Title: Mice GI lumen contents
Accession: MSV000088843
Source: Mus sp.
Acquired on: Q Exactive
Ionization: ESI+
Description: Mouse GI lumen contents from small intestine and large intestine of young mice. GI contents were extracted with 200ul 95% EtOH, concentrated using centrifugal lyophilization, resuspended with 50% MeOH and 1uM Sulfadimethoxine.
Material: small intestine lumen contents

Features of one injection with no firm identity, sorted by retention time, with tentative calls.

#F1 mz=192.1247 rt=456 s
108.0558;0.18 C5H6N3+ loss of C4H8N2
109.0761;0.31 C6H9N2+ loss of C3H5N3
110.0713;0.38 C5H8N3+ loss of C4H6N2
112.0869;0.27 C5H10N3+ loss of C4H4N2
122.0714;0.21 C6H8N3+ loss of C3H6N2
124.0870;0.21 C6H10N3+ loss of C3H4N2
134.0717;0.27 C7H8N3+ loss of C2H6N2
136.0871;0.24 C7H10N3+ loss of C2H4N2
149.0823;1.00 C7H9N4+ loss of C2H5N
150.0851;0.20
150.1026;0.31 C8H12N3+ loss of CH2N2
151.0979;0.55 C7H11N4+ loss of C2H3N
175.0982;0.22 C9H11N4+ loss of NH3
192.1247;0.67 precursor
What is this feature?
Best ion formula, uncertain: C9H14N5+.

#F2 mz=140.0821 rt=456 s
57.0452;0.05 C2H5N2+ loss of C4H5NO
58.0292;0.07 C2H4NO+ loss of C4H6N2
71.0606;0.06 C3H7N2+ loss of C3H3NO
81.0448;0.06 C4H5N2+ loss of C2H5NO
95.0603;0.17 C5H7N2+ loss of CH3NO
97.0760;0.07 C5H9N2+ loss of HNCO
98.0712;1.00 C4H8N3+ loss of C2H2O
99.0552;0.12 C4H7N2O+ loss of C2H3N
99.0916;0.07
100.0504;0.05 C3H6N3O+ loss of C3H4
108.0682;0.08
116.9719;0.16
122.0713;0.45 C6H8N3+ loss of H2O
140.0820;0.32 precursor
What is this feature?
Ion C6H10N3O+, likely [M+H]+ of C6H9N3O; structure open.

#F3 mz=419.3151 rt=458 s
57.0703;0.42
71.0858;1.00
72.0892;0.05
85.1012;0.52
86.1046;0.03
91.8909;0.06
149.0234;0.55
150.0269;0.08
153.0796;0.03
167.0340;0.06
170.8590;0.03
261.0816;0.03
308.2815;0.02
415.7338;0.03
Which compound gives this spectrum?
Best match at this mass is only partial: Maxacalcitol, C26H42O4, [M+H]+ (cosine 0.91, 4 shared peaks). Tentative formulas, best first: C26H43O4+ (59% of fragment height). If right, neutral C26H42O4, [M+H]+. Assuming C26H43O4+: main product ions: 167.0340 C8H7O4+, 149.0234 C8H5O3+, 85.1012 C6H13+, 71.0858 C5H11+, 57.0703 C4H9+.

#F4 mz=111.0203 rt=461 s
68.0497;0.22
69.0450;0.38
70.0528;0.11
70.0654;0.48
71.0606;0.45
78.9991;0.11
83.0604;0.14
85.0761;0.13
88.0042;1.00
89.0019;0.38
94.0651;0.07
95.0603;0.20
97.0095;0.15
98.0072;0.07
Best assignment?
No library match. No confident formula.

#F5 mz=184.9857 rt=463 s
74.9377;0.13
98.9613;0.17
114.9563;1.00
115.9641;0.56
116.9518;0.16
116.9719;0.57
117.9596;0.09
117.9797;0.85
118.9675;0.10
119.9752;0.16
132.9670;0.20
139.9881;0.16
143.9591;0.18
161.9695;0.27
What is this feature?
Reads as inorganic or metal-containing ion.

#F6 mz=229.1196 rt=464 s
95.0854;0.10 C7H11+ loss of C4H2N6
106.0400;0.37 C5H4N3+ loss of C6H9N3
118.9495;0.15
121.9728;0.09
146.0712;0.09 C8H8N3+ loss of C3H5N3
147.0666;1.00 C7H7N4+ loss of C4H6N2
147.0791;0.23 C8H9N3+•
147.9520;0.17
163.0981;0.09 C8H11N4+ loss of C3H2N2
165.9622;0.14
187.0980;0.48 C10H11N4+ loss of CH2N2
188.0935;0.35 C9H10N5+ loss of C2H3N
188.1059;0.92 C10H12N4+•
229.1196;0.24 precursor
Which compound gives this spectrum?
Best ion formula, uncertain: C11H13N6+. This spectrum alone may not be enough to confirm it.

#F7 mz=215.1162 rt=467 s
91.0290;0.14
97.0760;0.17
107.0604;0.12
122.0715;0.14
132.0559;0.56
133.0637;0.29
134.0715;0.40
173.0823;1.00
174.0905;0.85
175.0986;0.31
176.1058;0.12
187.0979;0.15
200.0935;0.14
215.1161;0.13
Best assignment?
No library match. No confident formula. Small ions: 173.0823 C9H9N4+, 107.0604 C6H7N2+, 97.0760 C5H9N2+, 91.0290 C5H3N2+.

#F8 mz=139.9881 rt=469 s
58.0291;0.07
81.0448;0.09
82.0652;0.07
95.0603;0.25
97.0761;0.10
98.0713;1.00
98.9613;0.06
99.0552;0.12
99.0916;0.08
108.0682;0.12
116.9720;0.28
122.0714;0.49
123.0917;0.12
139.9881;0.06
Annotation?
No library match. No confident formula.

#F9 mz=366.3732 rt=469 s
78.8736;0.02
88.0755;0.05 C4H10NO+
90.9765;0.05
280.1998;0.03
284.2946;0.95 C18H38NO+ loss of C6H10
285.2968;0.16
322.3537;0.03
366.3728;1.00 precursor
Which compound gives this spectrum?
Likely N-cyclohexyloctadecanamide, CCCCCCCCCCCCCCCCCC(=O)NC1CCCCC1 or a close isomer (C24H47NO, [M+H]+).
Ranked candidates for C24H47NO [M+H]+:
77% N-cyclohexyloctadecanamide, CCCCCCCCCCCCCCCCCC(=O)NC1CCCCC1
23% none of these

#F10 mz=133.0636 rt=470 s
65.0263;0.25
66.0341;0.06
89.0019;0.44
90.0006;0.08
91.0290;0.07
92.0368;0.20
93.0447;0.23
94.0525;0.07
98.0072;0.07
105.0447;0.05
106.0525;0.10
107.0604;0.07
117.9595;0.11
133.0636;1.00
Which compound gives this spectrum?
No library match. No confident formula. Precursor loses HCN to 106.0525. Small ions: 105.0447 C6H5N2+, 93.0447 C5H5N2+, 91.0290 C5H3N2+, 66.0341 C4H4N+.

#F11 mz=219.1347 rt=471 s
109.0761;0.23 C6H9N2+ loss of C4H6N4
110.0714;0.21 C5H8N3+ loss of C5H7N3
111.0917;0.13 C6H11N2+ loss of C4H4N4
112.0871;0.29 C5H10N3+ loss of C5H5N3
120.0558;0.14 C6H6N3+ loss of C4H9N3
136.0871;0.38 C7H10N3+ loss of C3H5N3
137.0824;0.82 C6H9N4+ loss of C4H6N2
138.1028;0.15 C7H12N3+ loss of C3H3N3
161.0820;0.43 C8H9N4+ loss of C2H6N2
177.1135;0.19
178.1089;0.87 C8H12N5+ loss of C2H3N
179.0927;1.00
202.1091;0.24 C10H12N5+ loss of NH3
219.1353;0.33 precursor
Best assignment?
Composition C10H15N6+; not identified further.

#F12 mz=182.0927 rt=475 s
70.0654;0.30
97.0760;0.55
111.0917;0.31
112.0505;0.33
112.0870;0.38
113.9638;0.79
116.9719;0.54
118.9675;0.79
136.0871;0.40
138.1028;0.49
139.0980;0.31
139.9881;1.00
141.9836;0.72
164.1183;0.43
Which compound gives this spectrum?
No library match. No confident formula. Precursor loses CO2 to 138.1028, CH2O2 to 136.0871. Small ions: 138.1028 C7H12N3+, 136.0871 C7H10N3+, 112.0870 C5H10N3+, 112.0505 C4H6N3O+, 111.0917 C6H11N2+, 97.0760 C5H9N2+, 70.0654 C4H8N+. Often a marker: 70.0654 (proline immonium); isomers are possible.

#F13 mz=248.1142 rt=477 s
95.0603;0.04 C5H7N2+ loss of C6H7N3O2
120.0557;0.06 C6H6N3+ loss of C5H8N2O2
124.0871;0.05 C6H10N3+ loss of C5H4N2O2
137.0824;0.53 C6H9N4+ loss of C5H5NO2
138.0857;0.03
161.0821;1.00 C8H9N4+ loss of C3H5NO2
162.0855;0.11
165.0771;0.07 C7H9N4O+ loss of C4H5NO
179.0928;0.68 C8H11N4O+ loss of C3H3NO
180.0962;0.07
202.1089;0.19 C10H12N5+ loss of CH2O2
207.0880;0.12 C9H11N4O2+ loss of C2H3N
220.1192;0.14 C10H14N5O+ loss of CO
221.1226;0.04
Annotation?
Best ion formula, uncertain: C11H14N5O2+.

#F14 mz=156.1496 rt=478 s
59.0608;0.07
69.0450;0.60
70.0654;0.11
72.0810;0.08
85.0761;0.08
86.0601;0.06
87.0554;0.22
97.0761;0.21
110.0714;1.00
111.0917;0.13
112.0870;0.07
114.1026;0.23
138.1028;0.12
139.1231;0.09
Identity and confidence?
Ion C8H18N3+, likely [M+H]+ of C8H17N3; structure open. Some main peaks are unassigned, so the spectrum may be mixed.

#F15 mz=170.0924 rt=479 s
56.0499;0.10 C3H6N+ loss of C4H6N2O2
59.0608;0.29 C2H7N2+ loss of C5H5NO2
72.0810;0.10 C4H10N+ loss of C3H2N2O2
83.0604;0.36 C4H7N2+ loss of C3H5NO2
97.0761;0.11 C5H9N2+ loss of C2H3NO2
98.0713;0.09 C4H8N3+ loss of C3H4O2
100.1120;1.00
110.0713;0.08 C5H8N3+ loss of C2H4O2
111.0917;0.26 C6H11N2+ loss of CHNO2
124.0871;0.46 C6H10N3+ loss of CH2O2
125.0711;0.09 C6H9N2O+ loss of CH3NO
126.1027;0.09 C6H12N3+ loss of CO2
152.1183;0.11
154.1340;0.07
Identity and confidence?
Ion C7H12N3O2+, likely [M+H]+ of C7H11N3O2; structure open.
Ranked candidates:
6% 1-Methyl-L-histidine, Cn1cnc(CC(N)C(=O)O)c1 as [M+H]+
6% 3-methylhistidine, C[n+]1c[nH]cc1CC(N)C(=O)O as [M+H]+
4% 2-(1H-imidazol-5-ylmethylamino)propanoic acid, CC(NCc1cnc[nH]1)C(=O)O as [M+H]+
84% none of these

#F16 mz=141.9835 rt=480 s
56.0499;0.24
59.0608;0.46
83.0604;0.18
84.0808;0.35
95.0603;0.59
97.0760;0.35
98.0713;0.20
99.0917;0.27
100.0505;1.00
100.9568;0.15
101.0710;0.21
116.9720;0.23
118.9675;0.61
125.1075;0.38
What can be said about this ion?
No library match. No confident formula.

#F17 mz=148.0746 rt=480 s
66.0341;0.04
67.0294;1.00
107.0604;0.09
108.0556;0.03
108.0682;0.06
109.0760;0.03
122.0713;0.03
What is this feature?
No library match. No confident formula. Small ions: 107.0604 C6H7N2+.

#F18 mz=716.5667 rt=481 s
56.0500;0.02
60.0448;0.02
67.0547;0.03
81.0701;0.04 C6H9+
93.0699;0.02
95.0856;0.03
121.1015;0.04 C9H13+
252.2684;0.14 C17H34N+
253.2722;0.03
264.2684;1.00 C18H34N+
265.2718;0.25
272.2587;0.02
282.2796;0.06 C18H36NO+
518.4941;0.04 C34H64NO2+ loss of C6H14O7
What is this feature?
Probably HexCer 34:1;O3, C40H77NO9, as [M+H]+.

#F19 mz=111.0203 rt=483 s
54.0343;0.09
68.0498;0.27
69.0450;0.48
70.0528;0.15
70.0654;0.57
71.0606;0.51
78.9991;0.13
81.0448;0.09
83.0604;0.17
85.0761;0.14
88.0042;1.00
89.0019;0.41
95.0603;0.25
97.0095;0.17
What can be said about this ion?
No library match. No confident formula.

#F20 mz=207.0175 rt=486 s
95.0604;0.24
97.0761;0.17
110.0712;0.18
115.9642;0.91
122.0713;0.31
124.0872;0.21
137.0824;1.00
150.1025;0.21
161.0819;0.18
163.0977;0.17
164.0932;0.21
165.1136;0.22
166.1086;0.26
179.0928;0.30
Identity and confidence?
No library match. No confident formula. Small ions: 95.0604 C5H7N2+.

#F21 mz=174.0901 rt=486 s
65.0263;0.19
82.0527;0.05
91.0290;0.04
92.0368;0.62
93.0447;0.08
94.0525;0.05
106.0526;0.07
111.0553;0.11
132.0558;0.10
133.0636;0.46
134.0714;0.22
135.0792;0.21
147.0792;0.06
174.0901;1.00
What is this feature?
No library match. No confident formula. Small ions: 134.0714 C7H8N3+, 132.0558 C7H6N3+.

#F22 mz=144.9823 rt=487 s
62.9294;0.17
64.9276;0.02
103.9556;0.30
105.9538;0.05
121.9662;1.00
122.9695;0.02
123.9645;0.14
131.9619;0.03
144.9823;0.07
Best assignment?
Reads as inorganic or metal-containing ion.

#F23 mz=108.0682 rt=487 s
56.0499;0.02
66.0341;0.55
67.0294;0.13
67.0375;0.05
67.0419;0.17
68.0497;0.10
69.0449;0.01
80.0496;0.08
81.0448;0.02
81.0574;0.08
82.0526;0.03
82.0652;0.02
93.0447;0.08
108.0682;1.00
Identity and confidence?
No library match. No confident formula. Precursor loses HCN to 81.0574. Small ions: 93.0447 C5H5N2+, 80.0496 C5H6N+, 68.0497 C4H6N+, 67.0294 C3H3N2+, 66.0341 C4H4N+.

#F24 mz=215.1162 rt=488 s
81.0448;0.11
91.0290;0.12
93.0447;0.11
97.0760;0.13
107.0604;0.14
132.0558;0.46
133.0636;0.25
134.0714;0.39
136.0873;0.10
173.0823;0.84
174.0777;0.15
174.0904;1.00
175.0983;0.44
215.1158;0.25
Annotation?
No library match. No confident formula. Small ions: 174.0777 C8H8N5+, 173.0823 C9H9N4+, 136.0873 C7H10N3+, 107.0604 C6H7N2+, 97.0760 C5H9N2+, 93.0447 C5H5N2+, 91.0290 C5H3N2+, 81.0448 C4H5N2+.

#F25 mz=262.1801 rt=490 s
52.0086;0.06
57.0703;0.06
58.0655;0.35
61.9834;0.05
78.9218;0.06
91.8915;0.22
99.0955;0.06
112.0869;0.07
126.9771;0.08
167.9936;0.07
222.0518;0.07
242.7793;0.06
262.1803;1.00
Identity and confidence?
Best ion formula, uncertain: C16H24NO2+.

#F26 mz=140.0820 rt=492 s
58.0655;0.13 C3H8N+ loss of C3H2N2O
59.0608;0.10 C2H7N2+ loss of C4H3NO
69.0450;0.10 C3H5N2+ loss of C3H5NO
82.0652;0.23 C5H8N+ loss of CH2N2O
95.0603;0.27 C5H7N2+ loss of CH3NO
97.0760;0.12 C5H9N2+ loss of HNCO
98.0713;1.00 C4H8N3+ loss of C2H2O
98.0964;0.18
99.0553;0.14 C4H7N2O+ loss of C2H3N
99.0917;0.61
108.0682;0.09
116.9720;0.16
122.0714;0.46 C6H8N3+ loss of H2O
140.0820;0.33 precursor
Which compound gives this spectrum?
Ion C6H10N3O+, likely [M+H]+ of C6H9N3O; structure open.

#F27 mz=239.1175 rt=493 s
89.0597;0.12
100.1120;0.07
118.0651;0.08 C8H8N+ loss of C7H7NO
123.0806;0.03 C8H11O+ loss of C7H4N2
133.0861;0.04
146.0601;0.26 C9H8NO+ loss of C6H7N
147.0680;0.29 C9H9NO+•
160.0755;0.05 C10H10NO+ loss of C5H5N
197.0712;0.04 C12H9N2O+ loss of C3H6
198.0916;0.10 C13H12NO+ loss of C2H3N
198.2220;0.03
211.1232;0.05 C14H15N2+ loss of CO
224.0939;0.03 C14H12N2O+•
239.1176;1.00 precursor
What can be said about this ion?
Composition C15H15N2O+; not identified further. This scan alone may not settle the call.

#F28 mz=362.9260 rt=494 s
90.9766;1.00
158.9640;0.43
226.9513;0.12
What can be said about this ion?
Probably not a sample metabolite as such: salt cluster ion, C5H5O10Na6+.

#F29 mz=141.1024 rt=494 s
58.0655;0.25 C3H8N+ loss of C4H5NO
59.0608;0.33 C2H7N2+ loss of C5H6O
60.0448;0.17 C2H6NO+ loss of C5H7N
74.0966;0.60 C4H12N+ loss of C3HNO
82.0652;0.32 C5H8N+ loss of C2H5NO
95.0603;0.24 C5H7N2+ loss of C2H6O
98.0712;0.29
98.0964;0.29 C6H12N+ loss of HNCO
99.0916;1.00 C5H11N2+ loss of C2H2O
100.0868;0.17
100.1120;0.40
101.0710;0.40 C4H9N2O+ loss of C3H4
118.9675;0.24
141.1024;0.42 precursor
Annotation?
Ion C7H13N2O+, likely [M+H]+ of C7H12N2O; structure open.
